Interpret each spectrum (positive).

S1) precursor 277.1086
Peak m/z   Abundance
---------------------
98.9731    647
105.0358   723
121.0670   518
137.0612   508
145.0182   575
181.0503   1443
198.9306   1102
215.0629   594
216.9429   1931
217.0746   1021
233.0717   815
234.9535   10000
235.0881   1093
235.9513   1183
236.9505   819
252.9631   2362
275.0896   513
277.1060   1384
Tentative composition C15H17O5+. This scan alone may not settle the call. Much of the strong signal is not assigned to this ion. Retention time: 185 s.

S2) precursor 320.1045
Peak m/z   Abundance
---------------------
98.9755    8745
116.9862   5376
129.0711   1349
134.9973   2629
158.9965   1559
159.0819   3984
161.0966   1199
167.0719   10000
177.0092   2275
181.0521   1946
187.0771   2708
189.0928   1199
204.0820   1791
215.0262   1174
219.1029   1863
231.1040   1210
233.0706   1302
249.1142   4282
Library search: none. Tentative formulas, best first: C10H23KN3O4S+ (score 0.11, explains 100%). Retention time: 188 s.

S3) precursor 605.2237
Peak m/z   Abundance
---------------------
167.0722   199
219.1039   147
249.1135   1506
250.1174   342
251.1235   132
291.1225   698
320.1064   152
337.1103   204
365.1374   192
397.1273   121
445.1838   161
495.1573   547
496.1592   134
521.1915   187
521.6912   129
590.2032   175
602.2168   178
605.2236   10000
[M+Na]+ of C28H38O13; probably Lyoniresinol 9'-glucoside, COc1cc(C2c3c(cc(OC)c(O)c3OC)CC(CO)C2COC2OC(CO)C(O)C(O)C2O)cc(OC)c1O or a near isomer. Retention time: 188 s.
Peak assignments: 167.0722: C9H11O3+; 219.1039: C13H15O3+; 249.1135: C14H17O4+; 365.1374: C20H22NaO5+
Candidates for C28H38O13 [M+Na]+, with the chance of each: Lyoniresinol 9'-glucoside, COc1cc(C2c3c(cc(OC)c(O)c3OC)CC(CO)C2COC2OC(CO)C(O)C(O)C2O)cc(OC)c1O, p=45%; Lyoniresinol 9-glucoside, COc1cc(C2c3c(cc(OC)c(O)c3OC)CC(COC3OC(CO)C(O)C(O)C3O)C2CO)cc(OC)c1O, p=12%; COc1cc(C2c3c(cc(OC)c(OC)c3O)CC(CO)C2COC2OC(CO)C(O)C(O)C2O)cc(OC)c1O, p=10%; COc1cc(C2c3cc(OC)c(OC4OC(CO)C(O)C(O)C4O)c(OC)c3CC(CO)C2CO)cc(OC)c1O, p=7%; COc1cc(C2c3cc(OC)c(O)c(OC)c3CC(CO)C2COC2OC(CO)C(O)C(O)C2O)cc(OC)c1O, p=7%; not listed, p=19%

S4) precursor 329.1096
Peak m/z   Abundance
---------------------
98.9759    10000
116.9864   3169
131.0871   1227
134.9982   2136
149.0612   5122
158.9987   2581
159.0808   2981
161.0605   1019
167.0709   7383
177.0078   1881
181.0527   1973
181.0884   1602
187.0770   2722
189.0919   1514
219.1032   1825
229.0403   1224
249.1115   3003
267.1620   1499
Reads as calcium adduct ion (CaC18H20NONa+). Retention time: 188 s.

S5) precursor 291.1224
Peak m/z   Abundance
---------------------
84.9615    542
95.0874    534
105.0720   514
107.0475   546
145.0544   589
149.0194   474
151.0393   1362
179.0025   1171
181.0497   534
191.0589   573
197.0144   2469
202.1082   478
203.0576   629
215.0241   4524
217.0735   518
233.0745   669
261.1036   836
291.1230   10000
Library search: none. Formula: undetermined. Small ions: 95.0874 C7H11+. Retention time: 189 s.

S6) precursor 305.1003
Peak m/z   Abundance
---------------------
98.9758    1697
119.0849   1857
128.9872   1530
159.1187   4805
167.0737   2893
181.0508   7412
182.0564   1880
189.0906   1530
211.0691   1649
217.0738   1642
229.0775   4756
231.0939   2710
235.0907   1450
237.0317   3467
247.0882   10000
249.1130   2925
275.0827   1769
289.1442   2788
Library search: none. Formula: undetermined. Retention time: 195 s.

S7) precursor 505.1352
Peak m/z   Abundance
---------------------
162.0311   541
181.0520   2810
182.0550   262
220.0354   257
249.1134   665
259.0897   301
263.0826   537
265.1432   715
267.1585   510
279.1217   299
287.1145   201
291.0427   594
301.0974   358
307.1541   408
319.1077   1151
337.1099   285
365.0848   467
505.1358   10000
Tentative composition C24H25O12+. Retention time: 197 s.

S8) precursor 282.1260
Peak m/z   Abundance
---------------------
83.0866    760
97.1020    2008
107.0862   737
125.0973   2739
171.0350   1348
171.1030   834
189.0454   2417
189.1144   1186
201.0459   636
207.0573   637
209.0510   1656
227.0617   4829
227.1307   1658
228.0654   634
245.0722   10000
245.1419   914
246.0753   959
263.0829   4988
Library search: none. Formula: undetermined. Small ions: 107.0862 C8H11+, 97.1020 C7H13+, 83.0866 C6H11+. Retention time: 206 s.

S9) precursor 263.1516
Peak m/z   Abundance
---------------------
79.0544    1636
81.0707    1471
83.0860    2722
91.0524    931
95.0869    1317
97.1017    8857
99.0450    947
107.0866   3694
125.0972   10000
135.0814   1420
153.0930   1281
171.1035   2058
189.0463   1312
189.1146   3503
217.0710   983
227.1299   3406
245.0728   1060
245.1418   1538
Tentatively the lipid MG 9:1;O2 (C12H22O6, [M+H]+). This scan alone may not settle the call. Retention time: 207 s.
Peak assignments: 79.0544: C6H7+; 81.0707: C6H9+; 83.0860: C6H11+; 95.0869: C7H11+; 97.1017: C7H13+; 99.0450: C5H7O2+; 107.0866: C8H11+; 125.0972: C8H13O+; 135.0814: C9H11O+; 153.0930: C9H13O2+; 171.1035: C9H15O3+; 227.1299: C12H19O4+

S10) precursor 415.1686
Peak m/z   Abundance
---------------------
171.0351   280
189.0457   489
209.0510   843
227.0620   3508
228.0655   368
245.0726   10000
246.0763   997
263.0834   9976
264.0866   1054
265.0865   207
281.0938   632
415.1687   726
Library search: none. Tentative formulas, best first: C22H27N2O4S+ (score 0.52, explains 100%). If right, neutral C22H26N2O4S, [M+H]+. Retention time: 210 s.

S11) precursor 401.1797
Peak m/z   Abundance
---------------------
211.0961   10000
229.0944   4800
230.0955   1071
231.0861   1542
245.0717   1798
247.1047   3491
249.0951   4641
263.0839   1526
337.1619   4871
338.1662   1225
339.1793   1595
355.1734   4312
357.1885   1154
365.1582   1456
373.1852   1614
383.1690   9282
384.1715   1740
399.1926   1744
Tentative composition C17H30NaO9+. This scan alone may not settle the call. Retention time: 213 s.
Peak assignments: 229.0944: C7H17O8+; 337.1619: C16H26NaO6+; 339.1793: C16H28NaO6+; 355.1734: C16H28NaO7+; 357.1885: C16H30NaO7+; 373.1852: C16H30NaO8+; 383.1690: C17H28NaO8+

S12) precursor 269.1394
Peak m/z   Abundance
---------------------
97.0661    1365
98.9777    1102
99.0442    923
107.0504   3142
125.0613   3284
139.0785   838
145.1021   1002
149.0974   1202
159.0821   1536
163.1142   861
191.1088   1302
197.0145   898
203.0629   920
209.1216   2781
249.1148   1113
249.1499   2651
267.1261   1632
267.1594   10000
Tentative composition C12H22NaO5+. This ion alone may not settle the call. Much of the strong signal is not assigned to this ion. Retention time: 216 s.

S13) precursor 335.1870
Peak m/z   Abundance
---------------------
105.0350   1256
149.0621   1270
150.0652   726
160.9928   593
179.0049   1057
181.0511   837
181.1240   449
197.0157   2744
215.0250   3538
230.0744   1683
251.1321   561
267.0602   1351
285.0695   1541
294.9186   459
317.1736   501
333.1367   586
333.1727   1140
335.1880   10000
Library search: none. Formula: undetermined. Neutral losses: H2O to 317.1736. Retention time: 219 s.

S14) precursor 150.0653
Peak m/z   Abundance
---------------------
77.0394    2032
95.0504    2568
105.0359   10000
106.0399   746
Tentative composition C7H8N3O+. This scan alone may not settle the call. Much of the strong signal is not assigned to this ion. Retention time: 221 s.

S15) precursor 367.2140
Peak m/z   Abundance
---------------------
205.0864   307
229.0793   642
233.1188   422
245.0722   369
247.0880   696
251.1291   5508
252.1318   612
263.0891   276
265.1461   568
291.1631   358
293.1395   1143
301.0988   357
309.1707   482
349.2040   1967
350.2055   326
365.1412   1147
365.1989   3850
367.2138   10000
Tentative composition C20H31O6+. Retention time: 228 s.
Peak assignments: 205.0864: C12H13O3+; 233.1188: C14H17O3+; 251.1291: C14H19O4+; 265.1461: C15H21O4+; 293.1395: C16H21O5+; 309.1707: C17H25O5+; 349.2040: C20H29O5+; 367.2138: C20H31O6+ (precursor)

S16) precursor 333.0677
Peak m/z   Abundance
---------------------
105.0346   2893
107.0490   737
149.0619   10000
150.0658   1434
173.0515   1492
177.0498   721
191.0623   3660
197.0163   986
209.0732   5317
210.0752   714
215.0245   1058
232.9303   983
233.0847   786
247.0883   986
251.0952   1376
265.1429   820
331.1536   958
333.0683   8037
Reads as inorganic or metal-containing ion. This scan alone may not settle the call. Retention time: 232 s.

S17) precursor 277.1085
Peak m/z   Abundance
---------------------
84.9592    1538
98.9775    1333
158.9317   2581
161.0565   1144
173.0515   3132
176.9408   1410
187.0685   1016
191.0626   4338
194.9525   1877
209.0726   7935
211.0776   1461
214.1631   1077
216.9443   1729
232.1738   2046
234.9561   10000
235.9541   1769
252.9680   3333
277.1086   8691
Reads as inorganic or metal-containing ion. This scan alone may not settle the call. Retention time: 232 s.

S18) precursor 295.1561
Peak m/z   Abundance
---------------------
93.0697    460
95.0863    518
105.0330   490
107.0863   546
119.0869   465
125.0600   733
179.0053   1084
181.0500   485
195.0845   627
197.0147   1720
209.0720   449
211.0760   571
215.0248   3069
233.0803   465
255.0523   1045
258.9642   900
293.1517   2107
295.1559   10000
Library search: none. Formula: undetermined. Small ions: 107.0863 C8H11+, 95.0863 C7H11+. Retention time: 234 s.

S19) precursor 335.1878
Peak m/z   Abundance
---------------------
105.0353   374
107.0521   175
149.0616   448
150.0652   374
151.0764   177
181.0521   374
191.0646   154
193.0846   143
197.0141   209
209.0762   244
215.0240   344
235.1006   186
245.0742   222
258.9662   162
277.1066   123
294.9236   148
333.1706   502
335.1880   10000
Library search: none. Formula: undetermined. Retention time: 235 s.

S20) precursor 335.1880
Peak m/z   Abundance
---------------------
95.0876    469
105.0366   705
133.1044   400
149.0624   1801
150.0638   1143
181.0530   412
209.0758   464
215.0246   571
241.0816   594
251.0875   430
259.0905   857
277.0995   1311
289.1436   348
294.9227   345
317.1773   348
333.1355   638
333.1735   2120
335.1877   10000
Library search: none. Formula: undetermined. Neutral losses: H2O to 317.1773, C2H6O to 289.1436. Retention time: 237 s.

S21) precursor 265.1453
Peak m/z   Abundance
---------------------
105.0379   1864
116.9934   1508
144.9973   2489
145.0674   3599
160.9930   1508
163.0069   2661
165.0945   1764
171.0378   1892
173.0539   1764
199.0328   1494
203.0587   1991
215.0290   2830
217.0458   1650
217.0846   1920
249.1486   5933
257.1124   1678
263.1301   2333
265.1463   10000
Tentative composition C15H21O4+. This scan alone may not settle the call. Much of the strong signal is not assigned to this ion. Retention time: 246 s.

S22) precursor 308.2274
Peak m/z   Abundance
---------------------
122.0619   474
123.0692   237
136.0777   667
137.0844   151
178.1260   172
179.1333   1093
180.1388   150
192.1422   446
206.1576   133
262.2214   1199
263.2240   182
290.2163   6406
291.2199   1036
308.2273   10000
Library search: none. Formula: undetermined. Neutral losses: H2O to 290.2163, CH2O2 to 262.2214. Retention time: 251 s.

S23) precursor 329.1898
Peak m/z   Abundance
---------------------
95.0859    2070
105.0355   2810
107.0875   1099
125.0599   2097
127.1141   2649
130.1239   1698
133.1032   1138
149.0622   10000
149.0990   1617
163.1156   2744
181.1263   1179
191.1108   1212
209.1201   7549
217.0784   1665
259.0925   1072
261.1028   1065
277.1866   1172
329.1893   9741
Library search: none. Tentative formulas, best first: C16H29N2O3S+ (score 0.19, explains 76%). Small ions: 107.0875 C8H11+. Retention time: 260 s.

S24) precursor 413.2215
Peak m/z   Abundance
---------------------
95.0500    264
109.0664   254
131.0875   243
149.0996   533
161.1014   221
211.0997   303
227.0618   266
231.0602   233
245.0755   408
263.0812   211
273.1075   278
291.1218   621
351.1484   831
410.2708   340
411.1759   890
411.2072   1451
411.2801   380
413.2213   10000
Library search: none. Formula: undetermined. Retention time: 263 s.

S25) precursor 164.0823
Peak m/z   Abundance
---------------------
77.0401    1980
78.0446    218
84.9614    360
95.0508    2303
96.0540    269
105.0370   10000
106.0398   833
Tentative composition C8H10N3O+. Much of the strong signal is not assigned to this ion. Retention time: 270 s.

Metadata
Source: Homo sapiens
Instrument: impact
Study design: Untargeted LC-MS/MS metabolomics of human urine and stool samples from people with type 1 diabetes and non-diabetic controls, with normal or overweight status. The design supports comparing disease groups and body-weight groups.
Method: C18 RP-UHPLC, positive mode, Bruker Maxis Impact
Material: Stool
Dataset: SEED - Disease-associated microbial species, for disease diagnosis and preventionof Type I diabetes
